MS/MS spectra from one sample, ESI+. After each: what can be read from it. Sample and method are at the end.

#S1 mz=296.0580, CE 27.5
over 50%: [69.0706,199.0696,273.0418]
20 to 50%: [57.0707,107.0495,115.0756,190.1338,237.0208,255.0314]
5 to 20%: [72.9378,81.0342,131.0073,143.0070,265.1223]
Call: Low-mass fragments fit 115.0756 C6H11O2+, 107.0495 C7H7O+, 81.0342 C5H5O+. No formula scored well. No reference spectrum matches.

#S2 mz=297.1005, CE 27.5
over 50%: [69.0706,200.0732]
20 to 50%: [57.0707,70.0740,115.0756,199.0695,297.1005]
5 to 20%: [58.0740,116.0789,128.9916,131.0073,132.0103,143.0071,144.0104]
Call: Low-mass fragments fit 115.0756 C6H11O2+. No formula scored well. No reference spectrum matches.

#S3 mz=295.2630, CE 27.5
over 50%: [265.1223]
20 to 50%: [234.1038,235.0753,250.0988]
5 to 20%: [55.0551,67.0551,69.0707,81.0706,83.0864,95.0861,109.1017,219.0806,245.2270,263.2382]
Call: The ion is C19H35O2+. Much of the strong signal is not assigned to this ion.

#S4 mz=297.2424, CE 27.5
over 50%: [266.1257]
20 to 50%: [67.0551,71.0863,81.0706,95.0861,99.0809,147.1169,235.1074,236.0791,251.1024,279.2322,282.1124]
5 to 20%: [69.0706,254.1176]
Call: The ion is C18H33O3+.

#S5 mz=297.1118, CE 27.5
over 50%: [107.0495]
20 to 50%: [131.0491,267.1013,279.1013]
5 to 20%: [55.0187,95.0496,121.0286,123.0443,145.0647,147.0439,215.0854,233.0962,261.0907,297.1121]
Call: C18H17O4+; most likely C18H16O4 as [M+H]+. No structure assigned.
Assigned peaks: 297.1121 = C18H17O4+ precursor | 267.1013 = C17H15O3+ (CH2O lost) | 233.0962 = C17H13O+ (CH2O2 + H2O lost) | 215.0854 = C17H11+ (CH6O4 lost) | 147.0439 = C9H7O2+ (C9H10O2 lost) | 145.0647 = C10H9O+ (C8H8O3 lost) | 131.0491 = C9H7O+ (C9H10O3 lost) | 123.0443 = C7H7O2+ (C11H10O2 lost) | 121.0286 = C7H5O2+ (C11H12O2 lost) | 107.0495 = C7H7O+ (C11H10O3 lost) | 95.0496 = C6H7O+ | 55.0187 = C3H3O+
Possible structures for C18H16O4 [M+H]+ (probability): Morrisonicolanin, O=CC=Cc1ccc2c(c1)C(CO)C(c1ccc(O)cc1)O2: 0.18 | none of these: 0.82

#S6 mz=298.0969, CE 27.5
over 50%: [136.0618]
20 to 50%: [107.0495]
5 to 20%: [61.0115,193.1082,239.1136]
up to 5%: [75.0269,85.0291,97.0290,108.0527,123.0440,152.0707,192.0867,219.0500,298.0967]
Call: Likely 5'-methylthioadenosine, CSCC1OC(n2cnc3c(N)ncnc32)C(O)C1O (C11H15N5O3S, [M+H]+).
Assigned peaks: 298.0967 = C11H16N5O3S+ precursor | 239.1136 = C10H15N4O3+ (CHNS lost) | 193.1082 = C9H13N4O+ (C2H3NO2S lost) | 136.0618 = C5H6N5+ protonated adenine | 107.0495 = C7H7O+ (C4H9N5O2S lost) | 85.0291 = C4H5O2+ | 61.0115 = C2H5S+
Possible structures for C11H15N5O3S [M+H]+ (probability): 5'-methylthioadenosine, CSCC1OC(n2cnc3c(N)ncnc32)C(O)C1O: 0.79 | CSCC1OCC(O)(n2cnc3c(N)ncnc32)C1O: 0.03 | none of these: 0.18

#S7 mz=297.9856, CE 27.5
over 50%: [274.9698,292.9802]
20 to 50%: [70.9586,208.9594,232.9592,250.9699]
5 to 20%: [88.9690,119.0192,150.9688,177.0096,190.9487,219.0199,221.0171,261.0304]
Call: Reads as inorganic or metal-containing ion.

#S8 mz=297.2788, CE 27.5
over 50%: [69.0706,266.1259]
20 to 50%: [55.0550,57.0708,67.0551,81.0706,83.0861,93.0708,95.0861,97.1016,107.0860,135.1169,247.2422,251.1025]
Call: The ion is C19H37O2+.
Assigned peaks: 247.2422 = C18H31+ (CH6O2 lost) | 135.1169 = C10H15+ (C9H22O2 lost) | 107.0860 = C8H11+ (C11H26O2 lost) | 97.1016 = C7H13+ | 95.0861 = C7H11+ | 93.0708 = C7H9+ | 83.0861 = C6H11+ | 81.0706 = C6H9+ | 69.0706 = C5H9+ | 67.0551 = C5H7+ | 57.0708 = C4H9+ | 55.0550 = C4H7+

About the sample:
Organism listed for the study: Cucurbita moschata
MS platform: Q Exactive
Project: Reference metabolome of Cucurbita moschata, several tissues, redundant spectra removed
